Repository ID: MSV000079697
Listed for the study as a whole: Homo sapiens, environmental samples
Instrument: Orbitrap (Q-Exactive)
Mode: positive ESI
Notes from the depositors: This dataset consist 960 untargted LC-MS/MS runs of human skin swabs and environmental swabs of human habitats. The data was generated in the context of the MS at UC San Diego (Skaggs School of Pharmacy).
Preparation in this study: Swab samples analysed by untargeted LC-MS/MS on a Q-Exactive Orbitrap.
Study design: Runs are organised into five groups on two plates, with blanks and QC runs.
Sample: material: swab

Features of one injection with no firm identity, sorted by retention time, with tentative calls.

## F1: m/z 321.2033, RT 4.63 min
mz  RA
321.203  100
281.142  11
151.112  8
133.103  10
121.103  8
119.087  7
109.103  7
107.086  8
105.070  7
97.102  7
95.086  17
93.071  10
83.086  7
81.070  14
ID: Best ion formula, uncertain: C17H30NaO4+. This ion alone may not settle the call.

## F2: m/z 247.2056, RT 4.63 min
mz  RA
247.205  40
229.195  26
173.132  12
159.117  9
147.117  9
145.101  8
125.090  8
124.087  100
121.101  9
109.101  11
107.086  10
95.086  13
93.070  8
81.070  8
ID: Composition C17H27O+; not identified further.

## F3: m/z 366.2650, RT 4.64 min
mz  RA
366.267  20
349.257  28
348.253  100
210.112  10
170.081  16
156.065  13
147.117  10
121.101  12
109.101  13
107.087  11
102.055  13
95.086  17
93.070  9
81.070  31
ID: Best ion formula, uncertain: C21H36NO4+. This scan alone may not settle the call. (p = 0.74).
Fragment ions: 366.267 precursor; 348.253 C21H34NO3+ (loss of H2O); 210.112 C11H16NO3+ (loss of C10H20O); 170.081 C8H12NO3+ (loss of C13H24O); 156.065 C7H10NO3+; 147.117 C11H15+; 121.101 C9H13+; 109.101 C8H13+; 102.055 C4H8NO2+; 95.086 C7H11+; 93.070 C7H9+; 81.070 C6H9+

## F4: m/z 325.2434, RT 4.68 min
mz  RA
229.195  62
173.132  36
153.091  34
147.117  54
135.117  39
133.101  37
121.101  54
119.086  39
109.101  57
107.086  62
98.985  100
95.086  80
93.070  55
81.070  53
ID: Fragments with one fitting formula: 121.101 C9H13+, 119.086 C9H11+, 109.101 C8H13+, 107.086 C8H11+, 95.086 C7H11+, 93.070 C7H9+, 81.070 C6H9+.

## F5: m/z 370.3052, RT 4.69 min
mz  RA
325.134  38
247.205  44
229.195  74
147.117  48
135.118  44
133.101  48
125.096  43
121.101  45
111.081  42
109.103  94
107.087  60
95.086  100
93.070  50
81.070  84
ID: Fragments with one fitting formula: 147.117 C11H15+, 133.101 C10H13+, 125.096 C8H13O+, 121.101 C9H13+, 111.081 C7H11O+, 95.086 C7H11+, 93.070 C7H9+, 81.070 C6H9+.

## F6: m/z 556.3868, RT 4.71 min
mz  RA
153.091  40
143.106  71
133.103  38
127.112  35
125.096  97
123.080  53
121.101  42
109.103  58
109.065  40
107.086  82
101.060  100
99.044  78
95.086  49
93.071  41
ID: Best ion formula, uncertain: C30H54NO8+. This ion alone may not settle the call. (p = 0.72).
Fragment ions: 153.091 C9H13O2+; 143.106 C8H15O2+; 127.112 C8H15O+; 125.096 C8H13O+; 123.080 C8H11O+; 121.101 C9H13+; 109.065 C7H9O+; 107.086 C8H11+; 101.060 C5H9O2+; 99.044 C5H7O2+; 95.086 C7H11+

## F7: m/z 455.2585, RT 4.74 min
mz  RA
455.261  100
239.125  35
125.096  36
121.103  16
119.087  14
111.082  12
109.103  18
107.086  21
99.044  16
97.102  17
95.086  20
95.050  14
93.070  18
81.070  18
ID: Fragments with one fitting formula: 125.096 C8H13O+, 107.086 C8H11+, 99.044 C5H7O2+, 97.102 C7H13+, 95.086 C7H11+, 95.050 C6H7O+, 93.070 C7H9+, 81.070 C6H9+.

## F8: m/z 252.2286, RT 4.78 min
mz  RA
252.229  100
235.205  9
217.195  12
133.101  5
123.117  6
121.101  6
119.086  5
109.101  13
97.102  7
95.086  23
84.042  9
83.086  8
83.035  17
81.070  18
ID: No confident match or formula.

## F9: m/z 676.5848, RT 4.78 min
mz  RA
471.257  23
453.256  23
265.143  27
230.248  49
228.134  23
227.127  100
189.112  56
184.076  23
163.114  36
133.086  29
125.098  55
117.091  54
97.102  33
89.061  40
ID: Fragments with one fitting formula: 133.086 C6H13O3+, 117.091 C6H13O2+, 97.102 C7H13+. Commonly read as 133.086 (polyethylene glycol unit), though other structures fit.

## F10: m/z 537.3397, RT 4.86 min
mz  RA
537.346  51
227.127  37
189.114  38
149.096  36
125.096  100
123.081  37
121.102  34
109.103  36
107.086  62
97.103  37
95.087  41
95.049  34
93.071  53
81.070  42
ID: Fragments with one fitting formula: 149.096 C10H13O+, 125.096 C8H13O+, 123.081 C8H11O+, 121.102 C9H13+, 107.086 C8H11+, 95.049 C6H7O+, 81.070 C6H9+.

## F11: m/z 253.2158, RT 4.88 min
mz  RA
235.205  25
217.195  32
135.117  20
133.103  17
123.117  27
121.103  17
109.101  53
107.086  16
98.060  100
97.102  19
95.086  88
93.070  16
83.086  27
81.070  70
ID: Composition C16H29O2+; not identified further. Likely class: Fatty Acyls. (p = 1.00).
Fragment ions: 235.205 C16H27O+ (loss of H2O); 217.195 C16H25+ (loss of 2 H2O); 135.117 C10H15+ (loss of C6H14O2); 123.117 C9H15+ (loss of C7H14O2); 109.101 C8H13+ (loss of C8H16O2); 107.086 C8H11+ (loss of C8H18O2); 97.102 C7H13+ (loss of C9H16O2); 95.086 C7H11+ (loss of C9H18O2); 93.070 C7H9+ (loss of C9H20O2); 83.086 C6H11+ (loss of C10H18O2); 81.070 C6H9+ (loss of C10H20O2)

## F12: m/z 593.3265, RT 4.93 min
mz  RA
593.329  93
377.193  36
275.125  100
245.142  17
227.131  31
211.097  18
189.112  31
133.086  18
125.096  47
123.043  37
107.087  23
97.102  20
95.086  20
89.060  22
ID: Fragments with one fitting formula: 133.086 C6H13O3+, 125.096 C8H13O+, 97.102 C7H13+, 95.086 C7H11+, 89.060 C4H9O2+. Commonly read as 133.086 (polyethylene glycol unit), 89.060 (polyethylene glycol unit), though other structures fit.

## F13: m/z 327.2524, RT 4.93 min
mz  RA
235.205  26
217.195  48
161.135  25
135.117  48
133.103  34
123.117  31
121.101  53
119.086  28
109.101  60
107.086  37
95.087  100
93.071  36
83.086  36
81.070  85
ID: Composition C19H35O4+; not identified further. (p = 1.00).
Fragment ions: 235.205 C16H27O+ (loss of C3H8O3); 217.195 C16H25+ (loss of C3H10O4); 135.117 C10H15+ (loss of C9H20O4); 123.117 C9H15+; 121.101 C9H13+; 119.086 C9H11+; 109.101 C8H13+; 107.086 C8H11+; 83.086 C6H11+; 81.070 C6H9+

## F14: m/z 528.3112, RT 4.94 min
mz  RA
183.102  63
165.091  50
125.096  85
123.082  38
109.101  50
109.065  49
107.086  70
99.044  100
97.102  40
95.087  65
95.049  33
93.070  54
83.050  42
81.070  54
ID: Fragments with one fitting formula: 125.096 C8H13O+, 109.101 C8H13+, 109.065 C7H9O+, 107.086 C8H11+, 99.044 C5H7O2+, 97.102 C7H13+, 95.049 C6H7O+, 93.070 C7H9+, 83.050 C5H7O+, 81.070 C6H9+.

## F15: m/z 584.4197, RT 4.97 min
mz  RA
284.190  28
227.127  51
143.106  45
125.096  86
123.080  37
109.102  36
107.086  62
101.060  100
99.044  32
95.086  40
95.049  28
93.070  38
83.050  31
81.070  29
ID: Fragments with one fitting formula: 125.096 C8H13O+, 123.080 C8H11O+, 109.102 C8H13+, 107.086 C8H11+, 101.060 C5H9O2+, 99.044 C5H7O2+, 95.086 C7H11+, 95.049 C6H7O+, 93.070 C7H9+, 81.070 C6H9+.

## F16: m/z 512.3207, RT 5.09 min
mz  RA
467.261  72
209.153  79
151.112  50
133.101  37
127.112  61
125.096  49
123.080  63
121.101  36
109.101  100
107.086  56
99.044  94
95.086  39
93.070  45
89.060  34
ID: Formula candidates: C27H46NO8+ 0.79. Assuming C27H46NO8+: assigned ions: 209.153 C13H21O2+, 151.112 C10H15O+, 133.101 C10H13+, 127.112 C8H15O+, 125.096 C8H13O+, 123.080 C8H11O+, 121.101 C9H13+, 109.101 C8H13+, 107.086 C8H11+, 99.044 C5H7O2+, 95.086 C7H11+, 93.070 C7H9+.

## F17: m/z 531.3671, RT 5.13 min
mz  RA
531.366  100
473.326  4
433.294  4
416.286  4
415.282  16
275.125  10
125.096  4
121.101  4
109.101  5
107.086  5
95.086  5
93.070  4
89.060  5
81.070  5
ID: C30H52NaO6+; most likely C30H52O6 as [M+Na]+. No structure assigned. (p = 0.75).
Fragment ions: 531.366 precursor; 415.282 C24H40NaO4+ (loss of C6H12O2); 275.125 C14H20NaO4+; 125.096 C8H13O+; 121.101 C9H13+; 109.101 C8H13+; 107.086 C8H11+; 95.086 C7H11+; 93.070 C7H9+; 81.070 C6H9+

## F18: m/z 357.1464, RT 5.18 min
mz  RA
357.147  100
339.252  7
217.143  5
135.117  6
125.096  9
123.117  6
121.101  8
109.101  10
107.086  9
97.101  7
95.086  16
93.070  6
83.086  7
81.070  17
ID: Fragments with one fitting formula: 135.117 C10H15+, 125.096 C8H13O+, 123.117 C9H15+, 121.101 C9H13+, 109.101 C8H13+, 107.086 C8H11+, 97.101 C7H13+, 95.086 C7H11+, 93.070 C7H9+, 83.086 C6H11+, 81.070 C6H9+.

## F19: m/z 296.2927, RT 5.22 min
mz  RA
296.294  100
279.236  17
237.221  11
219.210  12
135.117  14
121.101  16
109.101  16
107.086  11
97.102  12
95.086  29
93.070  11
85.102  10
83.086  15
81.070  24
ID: Neutral losses: C3H9N to 237.221. Fragments with one fitting formula: 95.086 C7H11+, 93.070 C7H9+, 85.102 C6H13+, 83.086 C6H11+, 81.070 C6H9+.

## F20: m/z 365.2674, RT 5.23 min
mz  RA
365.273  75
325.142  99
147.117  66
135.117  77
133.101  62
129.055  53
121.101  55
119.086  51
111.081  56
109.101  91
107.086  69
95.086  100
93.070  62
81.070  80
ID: Fragments with one fitting formula: 147.117 C11H15+, 135.117 C10H15+, 133.101 C10H13+, 129.055 C6H9O3+, 121.101 C9H13+, 119.086 C9H11+, 111.081 C7H11O+, 109.101 C8H13+, 107.086 C8H11+, 95.086 C7H11+, 93.070 C7H9+, 81.070 C6H9+.

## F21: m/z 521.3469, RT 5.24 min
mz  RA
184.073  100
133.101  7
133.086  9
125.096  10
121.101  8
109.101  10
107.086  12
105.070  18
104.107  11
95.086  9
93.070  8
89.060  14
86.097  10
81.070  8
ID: Fragments with one fitting formula: 133.101 C10H13+, 133.086 C6H13O3+, 125.096 C8H13O+, 121.101 C9H13+, 109.101 C8H13+, 107.086 C8H11+, 105.070 C8H9+, 104.107 C5H14NO+, 95.086 C7H11+, 93.070 C7H9+, 89.060 C4H9O2+, 86.097 C5H12N+, 81.070 C6H9+.

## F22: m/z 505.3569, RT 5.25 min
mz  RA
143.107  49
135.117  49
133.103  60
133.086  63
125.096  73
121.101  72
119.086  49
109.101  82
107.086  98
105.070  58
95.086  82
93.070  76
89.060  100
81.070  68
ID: Fragments with one fitting formula: 135.117 C10H15+, 133.086 C6H13O3+, 125.096 C8H13O+, 121.101 C9H13+, 119.086 C9H11+, 109.101 C8H13+, 107.086 C8H11+, 105.070 C8H9+, 95.086 C7H11+, 93.070 C7H9+, 89.060 C4H9O2+, 81.070 C6H9+. Commonly read as 133.086 (polyethylene glycol unit), 89.060 (polyethylene glycol unit), though other structures fit.

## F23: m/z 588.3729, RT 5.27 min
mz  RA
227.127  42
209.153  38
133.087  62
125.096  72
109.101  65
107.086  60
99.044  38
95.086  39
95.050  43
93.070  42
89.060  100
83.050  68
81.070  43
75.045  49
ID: Best ion formula, uncertain: C30H54NO10+. This ion alone may not settle the call. (p = 0.71).
Fragment ions: 227.127 C12H19O4+; 209.153 C13H21O2+; 125.096 C8H13O+; 109.101 C8H13+; 107.086 C8H11+; 99.044 C5H7O2+; 95.086 C7H11+; 95.050 C6H7O+; 93.070 C7H9+; 89.060 C4H9O2+; 83.050 C5H7O+; 81.070 C6H9+; 75.045 C3H7O2+

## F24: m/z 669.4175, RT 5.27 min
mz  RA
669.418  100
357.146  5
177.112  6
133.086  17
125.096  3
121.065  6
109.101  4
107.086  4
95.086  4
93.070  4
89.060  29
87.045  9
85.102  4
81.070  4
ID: C34H62NaO11+; most likely C34H62O11 as [M+Na]+. No structure assigned. This ion alone may not settle the call. (p = 0.74).
Fragment ions: 669.418 precursor; 177.112 C8H17O4+; 133.086 C6H13O3+; 125.096 C8H13O+; 121.065 C8H9O+; 109.101 C8H13+; 107.086 C8H11+; 95.086 C7H11+; 93.070 C7H9+; 89.060 C4H9O2+; 87.045 C4H7O2+; 85.102 C6H13+; 81.070 C6H9+

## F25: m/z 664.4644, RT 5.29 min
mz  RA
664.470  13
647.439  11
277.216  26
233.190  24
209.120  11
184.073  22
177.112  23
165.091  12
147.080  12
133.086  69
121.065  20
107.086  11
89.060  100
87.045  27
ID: C34H66NO11+; most likely C34H62O11 as [M+NH4]+. No structure assigned. (p = 0.80).
Possible structures for C34H62O11 [M+NH4]+ (probability): Oxtoxynol-10, CC(C)(C)CC(C)(C)c1ccc(OCCOCCOCCOCCOCCOCCOCCOCCOCCOCCO)cc1, p=28%; CCCCCCCCc1ccc(OCCOCCOCCOCCOCCOCCOCCOCCOCCOCCO)cc1, p=10%; something else, p=62%
Fragment ions: 664.470 precursor; 647.439 C34H63O11+ (loss of NH3); 277.216 C18H29O2+; 233.190 C16H25O+; 209.120 C15H15N+•; 184.073 C9H12O4+•; 177.112 C8H17O4+; 165.091 C10H13O2+; 147.080 C10H11O+; 133.086 C6H13O3+; 121.065 C8H9O+; 107.086 C8H11+; 89.060 C4H9O2+; 87.045 C4H7O2+

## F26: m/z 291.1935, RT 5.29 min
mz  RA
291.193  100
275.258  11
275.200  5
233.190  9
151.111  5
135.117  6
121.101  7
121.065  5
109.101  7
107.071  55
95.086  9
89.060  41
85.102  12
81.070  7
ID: Best ion formula, uncertain: C16H28NaO3+. This scan alone may not settle the call. (p = 0.73).
Fragment ions: 291.193 precursor; 233.190 C16H25O+ (loss of H3NaO2); 151.111 C10H15O+ (loss of C6H13NaO2); 135.117 C10H15+ (loss of C6H13NaO3); 121.101 C9H13+ (loss of C7H15NaO3); 121.065 C8H9O+ (loss of C8H19NaO2); 109.101 C8H13+ (loss of C8H15NaO3); 107.071 C4H11O3+ (loss of C12H17Na); 95.086 C7H11+ (loss of C9H17NaO3); 85.102 C6H13+; 81.070 C6H9+

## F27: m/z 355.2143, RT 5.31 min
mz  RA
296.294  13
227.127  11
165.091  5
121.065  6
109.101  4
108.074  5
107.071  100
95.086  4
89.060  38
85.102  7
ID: Tentatively 2-(2-dodecoxyethoxy)ethyl hydrogen sulfate, CCCCCCCCCCCCOCCOCCOS(=O)(=O)O or a related isomer (C16H34O6S, [M+H]+). (p = 0.54).
Possible structures for C16H34O6S [M+H]+ (probability): 2-(2-dodecoxyethoxy)ethyl hydrogen sulfate, CCCCCCCCCCCCOCCOCCOS(=O)(=O)O, p=54%; something else, p=46%
Fragment ions: 165.091 C10H13O2+ (loss of C6H22O4S); 121.065 C8H9O+; 109.101 C8H13+; 107.071 C4H11O3+; 95.086 C7H11+; 89.060 C4H9O2+; 85.102 C6H13+

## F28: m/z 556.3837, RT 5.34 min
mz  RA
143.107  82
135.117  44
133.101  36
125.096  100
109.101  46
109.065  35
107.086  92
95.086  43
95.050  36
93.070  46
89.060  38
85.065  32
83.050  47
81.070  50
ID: Formula candidates: C30H54NO8+ 0.78. Assuming C30H54NO8+: peaks explained: 143.107 C8H15O2+, 135.117 C10H15+, 133.101 C10H13+, 125.096 C8H13O+, 109.101 C8H13+, 109.065 C7H9O+, 107.086 C8H11+, 95.086 C7H11+, 95.050 C6H7O+, 93.070 C7H9+, 85.065 C5H9O+, 83.050 C5H7O+, 81.070 C6H9+. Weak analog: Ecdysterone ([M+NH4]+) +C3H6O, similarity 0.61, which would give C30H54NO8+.

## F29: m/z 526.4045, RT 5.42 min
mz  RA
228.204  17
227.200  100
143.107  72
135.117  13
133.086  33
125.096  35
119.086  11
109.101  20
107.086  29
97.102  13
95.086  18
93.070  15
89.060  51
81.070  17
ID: Fragments with one fitting formula: 135.117 C10H15+, 133.086 C6H13O3+, 125.096 C8H13O+, 119.086 C9H11+, 109.101 C8H13+, 107.086 C8H11+, 97.102 C7H13+, 95.086 C7H11+, 93.070 C7H9+, 89.060 C4H9O2+, 81.070 C6H9+. Commonly read as 133.086 (polyethylene glycol unit), 89.060 (polyethylene glycol unit), though other structures fit.
